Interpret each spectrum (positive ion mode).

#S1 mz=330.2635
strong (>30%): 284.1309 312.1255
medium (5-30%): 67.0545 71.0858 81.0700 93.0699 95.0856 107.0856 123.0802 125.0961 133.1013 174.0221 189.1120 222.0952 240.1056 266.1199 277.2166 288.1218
Ion formula probably C18H36NO4+. RT 245 s.

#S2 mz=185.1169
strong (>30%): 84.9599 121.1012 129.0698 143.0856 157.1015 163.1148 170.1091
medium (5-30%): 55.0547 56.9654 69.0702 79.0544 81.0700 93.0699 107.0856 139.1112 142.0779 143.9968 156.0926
The ion is C10H17O3+. This scan alone may not settle the call. RT 249 s.

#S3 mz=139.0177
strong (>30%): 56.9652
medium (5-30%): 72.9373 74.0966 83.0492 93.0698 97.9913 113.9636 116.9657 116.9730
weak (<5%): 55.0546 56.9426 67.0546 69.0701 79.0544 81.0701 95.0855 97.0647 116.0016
Reads as inorganic or metal-containing ion. (p = 0.80). RT 242 s.

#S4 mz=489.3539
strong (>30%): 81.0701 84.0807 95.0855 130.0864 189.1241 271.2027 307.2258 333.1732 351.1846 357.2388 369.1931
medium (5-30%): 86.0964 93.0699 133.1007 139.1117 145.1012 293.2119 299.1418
Fragments with one fitting formula: 145.1012 C11H13+, 139.1117 C9H15O+, 133.1007 C10H13+, 130.0864 C6H12NO2+, 95.0855 C7H11+, 93.0699 C7H9+, 86.0964 C5H12N+, 84.0807 C5H10N+, 81.0701 C6H9+. No confident formula. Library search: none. RT 244 s.

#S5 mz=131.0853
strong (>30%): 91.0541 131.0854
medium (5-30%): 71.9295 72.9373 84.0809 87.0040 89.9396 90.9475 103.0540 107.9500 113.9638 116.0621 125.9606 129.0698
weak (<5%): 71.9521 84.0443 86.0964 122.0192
Neutral losses: C2H4 to 103.0540. Fragments with one fitting formula: 129.0698 C10H9+, 103.0540 C8H7+, 91.0541 C7H7+. No confident formula. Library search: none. RT 248 s.

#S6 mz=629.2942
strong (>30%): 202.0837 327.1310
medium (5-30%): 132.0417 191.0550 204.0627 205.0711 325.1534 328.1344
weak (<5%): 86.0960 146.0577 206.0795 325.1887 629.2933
C33H42N4NaO7+; most likely C33H42N4O7 as [M+Na]+. No structure assigned. Likely class: Tetrapyrroles and derivatives. (p = 0.73). RT 246 s.
Peak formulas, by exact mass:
  132.0417 C6H7NNaO+
  191.0550 C7H11O6+
  202.0837 C10H13NNaO2+
  204.0627 C9H11NNaO3+
  629.2933 C33H42N4NaO7+ precursor

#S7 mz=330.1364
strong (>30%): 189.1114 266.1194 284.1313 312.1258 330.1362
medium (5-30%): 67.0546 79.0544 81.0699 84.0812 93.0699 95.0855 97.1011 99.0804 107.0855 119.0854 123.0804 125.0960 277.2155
Ion formula probably C15H24NO5S+. (p = 0.59). RT 244 s.
Peak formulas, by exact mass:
  67.0546 C5H7+
  79.0544 C6H7+
  81.0699 C6H9+
  84.0812 C5H10N+
  93.0699 C7H9+
  95.0855 C7H11+
  97.1011 C7H13+
  99.0804 C6H11O+
  107.0855 C8H11+
  119.0854 C9H11+
  123.0804 C8H11O+
  125.0960 C8H13O+
  189.1114 C9H17O4+
  284.1313 C14H22NO3S+
  312.1258 C15H22NO4S+
  330.1362 C15H24NO5S+ precursor

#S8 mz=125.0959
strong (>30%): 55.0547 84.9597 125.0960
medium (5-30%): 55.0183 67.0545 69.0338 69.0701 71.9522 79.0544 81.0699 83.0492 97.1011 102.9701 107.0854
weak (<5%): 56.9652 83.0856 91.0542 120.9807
C8H13O+; most likely C8H12O as [M+H]+. No structure assigned. RT 248 s.

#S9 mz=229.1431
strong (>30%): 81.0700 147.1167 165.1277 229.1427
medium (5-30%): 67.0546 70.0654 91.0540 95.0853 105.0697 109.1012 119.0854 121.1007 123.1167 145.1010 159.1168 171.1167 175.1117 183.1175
Neutral losses: 3 H2O to 175.1117, CH2O2 + H2O to 165.1277. Fragments with one fitting formula: 165.1277 C11H17O+, 123.1167 C9H15+, 121.1007 C9H13+, 109.1012 C8H13+, 95.0853 C7H11+, 81.0700 C6H9+, 70.0654 C4H8N+, 67.0546 C5H7+. No confident formula. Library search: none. RT 243 s.

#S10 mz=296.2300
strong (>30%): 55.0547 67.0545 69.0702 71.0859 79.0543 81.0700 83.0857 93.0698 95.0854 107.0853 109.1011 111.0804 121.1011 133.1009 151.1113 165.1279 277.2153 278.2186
C18H31O3+; most likely C18H30O3 as [M+H]+. No structure assigned. The selected precursor is its M+1 isotope peak. (p = 0.87). RT 241 s.

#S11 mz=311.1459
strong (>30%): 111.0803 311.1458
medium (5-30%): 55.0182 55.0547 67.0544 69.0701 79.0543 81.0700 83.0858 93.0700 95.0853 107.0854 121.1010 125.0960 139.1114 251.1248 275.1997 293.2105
Neutral losses: C2H4O2 to 251.1248. Fragments with one fitting formula: 139.1114 C9H15O+, 125.0960 C8H13O+, 121.1010 C9H13+, 111.0803 C7H11O+, 107.0854 C8H11+, 95.0853 C7H11+, 93.0700 C7H9+, 83.0858 C6H11+, 81.0700 C6H9+, 79.0543 C6H7+, 69.0701 C5H9+, 67.0544 C5H7+, 55.0547 C4H7+, 55.0182 C3H3O+. No confident formula. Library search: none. RT 250 s.

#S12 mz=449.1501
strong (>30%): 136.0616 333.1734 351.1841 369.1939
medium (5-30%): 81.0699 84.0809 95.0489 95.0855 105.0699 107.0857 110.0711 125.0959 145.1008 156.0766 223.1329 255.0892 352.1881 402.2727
Neutral losses: SO3 to 369.1939. Fragments with one fitting formula: 156.0766 C6H10N3O2+, 145.1008 C11H13+, 136.0616 C5H6N5+, 125.0959 C8H13O+, 110.0711 C5H8N3+, 107.0857 C8H11+, 105.0699 C8H9+, 95.0855 C7H11+, 95.0489 C6H7O+, 84.0809 C5H10N+, 81.0699 C6H9+. No confident formula. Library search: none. RT 241 s.

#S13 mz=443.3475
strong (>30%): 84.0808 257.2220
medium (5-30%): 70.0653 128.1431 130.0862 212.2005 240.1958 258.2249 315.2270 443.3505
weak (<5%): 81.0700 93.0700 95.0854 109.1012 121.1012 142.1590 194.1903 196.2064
C24H47N2O5+; most likely C24H46N2O5 as [M+H]+. No structure assigned. This scan alone may not settle the call. (p = 0.73). RT 246 s.
Peak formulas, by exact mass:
  70.0653 C4H8N+
  84.0808 C5H10N+
  109.1012 C8H13+
  128.1431 C8H18N+
  130.0862 C6H12NO2+
  196.2064 C13H26N+
  212.2005 C13H26NO+
  240.1958 C14H26NO2+
  257.2220 C14H29N2O2+
  315.2270 C16H31N2O4+
  443.3505 C24H47N2O5+ precursor

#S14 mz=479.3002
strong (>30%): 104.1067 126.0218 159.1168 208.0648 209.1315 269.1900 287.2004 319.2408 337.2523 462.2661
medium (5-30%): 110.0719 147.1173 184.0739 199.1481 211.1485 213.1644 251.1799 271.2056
C27H43O7+; most likely C27H42O7 as [M+H]+. No structure assigned. This scan alone may not settle the call. (p = 0.87). RT 247 s.
Peak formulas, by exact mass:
  147.1173 C11H15+
  159.1168 C12H15+
  184.0739 C9H12O4+•
  199.1481 C15H19+
  209.1315 C16H17+
  211.1485 C16H19+
  213.1644 C16H21+
  251.1799 C19H23+
  269.1900 C19H25O+
  271.2056 C19H27O+
  287.2004 C19H27O2+
  319.2408 C24H31+
  337.2523 C24H33O+

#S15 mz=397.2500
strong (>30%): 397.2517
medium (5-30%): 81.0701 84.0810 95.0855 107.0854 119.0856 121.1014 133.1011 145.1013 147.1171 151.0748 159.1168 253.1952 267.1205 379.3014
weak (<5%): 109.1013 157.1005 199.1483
Fragments with one fitting formula: 159.1168 C12H15+, 157.1005 C12H13+, 147.1171 C11H15+, 145.1013 C11H13+, 133.1011 C10H13+, 121.1014 C9H13+, 119.0856 C9H11+, 109.1013 C8H13+, 107.0854 C8H11+, 95.0855 C7H11+, 84.0810 C5H10N+, 81.0701 C6H9+. Formula candidates: C21H37N2O3S+ (89% of fragment height). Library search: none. RT 243 s.

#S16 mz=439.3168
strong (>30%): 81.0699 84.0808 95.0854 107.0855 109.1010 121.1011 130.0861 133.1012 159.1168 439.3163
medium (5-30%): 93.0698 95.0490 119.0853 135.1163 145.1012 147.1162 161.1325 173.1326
Ion formula probably C24H43N2O5+. Another ion of the same compound would help confirm this. (p = 0.68). RT 242 s.
Peak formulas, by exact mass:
  81.0699 C6H9+
  84.0808 C5H10N+
  93.0698 C7H9+
  95.0490 C6H7O+
  95.0854 C7H11+
  107.0855 C8H11+
  109.1010 C8H13+
  119.0853 C9H11+
  121.1011 C9H13+
  130.0861 C6H12NO2+
  133.1012 C10H13+
  135.1163 C10H15+
  145.1012 C11H13+
  147.1162 C11H15+
  159.1168 C12H15+
  161.1325 C12H17+
  173.1326 C13H17+
  439.3163 C24H43N2O5+ precursor

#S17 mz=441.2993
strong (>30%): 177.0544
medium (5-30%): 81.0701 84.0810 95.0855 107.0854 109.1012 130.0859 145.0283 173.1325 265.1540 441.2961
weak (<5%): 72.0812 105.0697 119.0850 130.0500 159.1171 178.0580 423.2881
Fragments with one fitting formula: 173.1325 C13H17+, 130.0859 C6H12NO2+, 109.1012 C8H13+, 107.0854 C8H11+, 95.0855 C7H11+, 84.0810 C5H10N+, 81.0701 C6H9+. No confident formula. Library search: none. RT 241 s.

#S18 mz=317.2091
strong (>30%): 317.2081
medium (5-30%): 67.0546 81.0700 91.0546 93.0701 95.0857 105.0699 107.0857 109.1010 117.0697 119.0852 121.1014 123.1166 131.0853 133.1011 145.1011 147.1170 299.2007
Fragments with one fitting formula: 147.1170 C11H15+, 133.1011 C10H13+, 131.0853 C10H11+, 123.1166 C9H15+, 121.1014 C9H13+, 119.0852 C9H11+, 117.0697 C9H9+, 109.1010 C8H13+, 107.0857 C8H11+, 105.0699 C8H9+, 95.0857 C7H11+, 93.0701 C7H9+, 91.0546 C7H7+, 81.0700 C6H9+, 67.0546 C5H7+. No confident formula. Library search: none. RT 242 s.

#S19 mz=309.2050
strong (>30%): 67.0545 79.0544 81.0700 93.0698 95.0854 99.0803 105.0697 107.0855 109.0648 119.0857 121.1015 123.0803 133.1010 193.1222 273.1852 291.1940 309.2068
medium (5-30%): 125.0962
Neutral losses: H2O to 291.1940, 2 H2O to 273.1852. Fragments with one fitting formula: 133.1010 C10H13+, 125.0962 C8H13O+, 123.0803 C8H11O+, 121.1015 C9H13+, 119.0857 C9H11+, 109.0648 C7H9O+, 107.0855 C8H11+, 105.0697 C8H9+, 99.0803 C6H11O+, 95.0854 C7H11+, 93.0698 C7H9+, 81.0700 C6H9+, 79.0544 C6H7+, 67.0545 C5H7+. No confident formula. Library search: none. RT 241 s.

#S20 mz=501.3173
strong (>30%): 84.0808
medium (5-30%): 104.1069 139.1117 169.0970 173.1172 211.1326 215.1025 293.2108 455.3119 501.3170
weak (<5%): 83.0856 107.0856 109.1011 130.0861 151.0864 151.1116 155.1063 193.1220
Neutral losses: CH2O2 to 455.3119. Formula candidates: C25H45N2O8+ (97% of fragment height); C26H41N6O4+ (100% of fragment height). If right, neutral C25H44N2O8, [M+H]+. Assuming C25H45N2O8+: fragment formulas: 455.3119 C24H43N2O6+, 293.2108 C18H29O3+, 215.1025 C9H15N2O4+, 211.1326 C12H19O3+, 193.1220 C12H17O2+, 173.1172 C9H17O3+, 169.0970 C8H13N2O2+, 139.1117 C9H15O+, 130.0861 C6H12NO2+, 109.1011 C8H13+, 104.1069 C5H14NO+, 84.0808 C5H10N+. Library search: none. RT 250 s.

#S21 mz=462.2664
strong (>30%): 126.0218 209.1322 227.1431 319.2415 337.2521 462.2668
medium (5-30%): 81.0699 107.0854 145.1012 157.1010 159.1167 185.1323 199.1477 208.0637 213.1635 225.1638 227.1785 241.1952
Ion formula probably C26H40NO4S+. (p = 0.64). RT 250 s.
Peak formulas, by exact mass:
  81.0699 C6H9+
  107.0854 C8H11+
  126.0218 C2H8NO3S+
  145.1012 C11H13+
  157.1010 C12H13+
  159.1167 C12H15+
  185.1323 C14H17+
  199.1477 C15H19+
  208.0637 C7H14NO4S+
  209.1322 C16H17+
  213.1635 C16H21+
  225.1638 C17H21+
  227.1431 C16H19O+
  227.1785 C17H23+
  241.1952 C18H25+
  319.2415 C24H31+
  337.2521 C24H33O+
  462.2668 C26H40NO4S+ precursor

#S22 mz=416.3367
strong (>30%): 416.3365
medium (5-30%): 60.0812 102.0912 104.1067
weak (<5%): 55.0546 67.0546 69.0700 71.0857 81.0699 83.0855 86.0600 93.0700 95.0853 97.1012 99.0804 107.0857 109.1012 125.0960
Ion formula probably C23H46NO5+. (p = 0.85). RT 242 s.
Peak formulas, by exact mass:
  55.0546 C4H7+
  60.0812 C3H10N+
  67.0546 C5H7+
  69.0700 C5H9+
  71.0857 C5H11+
  81.0699 C6H9+
  83.0855 C6H11+
  86.0600 C4H8NO+
  93.0700 C7H9+
  95.0853 C7H11+
  97.1012 C7H13+
  99.0804 C6H11O+
  102.0912 C5H12NO+
  104.1067 C5H14NO+
  107.0857 C8H11+
  109.1012 C8H13+
  125.0960 C8H13O+
  416.3365 C23H46NO5+ precursor

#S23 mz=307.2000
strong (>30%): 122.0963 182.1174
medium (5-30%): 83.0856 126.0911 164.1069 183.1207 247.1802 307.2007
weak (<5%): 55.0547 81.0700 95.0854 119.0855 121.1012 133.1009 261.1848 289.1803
Neutral losses: C2H4O2 to 247.1802. Fragments with one fitting formula: 164.1069 C10H14NO+, 126.0911 C7H12NO+, 122.0963 C8H12N+, 83.0856 C6H11+. Formula candidates: C17H27N2O3+ (92% of fragment height). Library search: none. RT 247 s.

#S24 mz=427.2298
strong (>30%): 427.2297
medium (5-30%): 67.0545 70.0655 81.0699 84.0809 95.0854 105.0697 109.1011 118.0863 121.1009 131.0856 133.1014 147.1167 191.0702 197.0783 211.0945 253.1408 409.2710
Fragments with one fitting formula: 147.1167 C11H15+, 133.1014 C10H13+, 131.0856 C10H11+, 121.1009 C9H13+, 118.0863 C5H12NO2+, 109.1011 C8H13+, 105.0697 C8H9+, 95.0854 C7H11+, 84.0809 C5H10N+, 81.0699 C6H9+, 70.0655 C4H8N+, 67.0545 C5H7+. No confident formula. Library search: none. RT 241 s.

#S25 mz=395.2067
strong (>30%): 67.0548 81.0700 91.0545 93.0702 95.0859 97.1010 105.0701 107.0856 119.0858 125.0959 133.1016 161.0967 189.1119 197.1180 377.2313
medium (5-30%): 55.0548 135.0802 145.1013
Fragments with one fitting formula: 145.1013 C11H13+, 135.0802 C9H11O+, 133.1016 C10H13+, 125.0959 C8H13O+, 119.0858 C9H11+, 107.0856 C8H11+, 105.0701 C8H9+, 97.1010 C7H13+, 95.0859 C7H11+, 93.0702 C7H9+, 91.0545 C7H7+, 81.0700 C6H9+, 67.0548 C5H7+, 55.0548 C4H7+. No confident formula. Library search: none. RT 245 s.

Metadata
Source: Mus musculus
MS platform: Q Exactive
Preparation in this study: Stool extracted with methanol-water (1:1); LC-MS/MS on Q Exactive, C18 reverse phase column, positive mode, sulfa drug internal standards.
Latitude and longitude as deposited: 42.06 N, 87.67 W
Sleep: sleep deprivation
Extract: methanol-water (1:1)
Time: surgery
Method: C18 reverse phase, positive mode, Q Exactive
Material: stool
Treatment: BBS (control)
Strain: C57BL/6N
Data set: ONR Primary - Stool
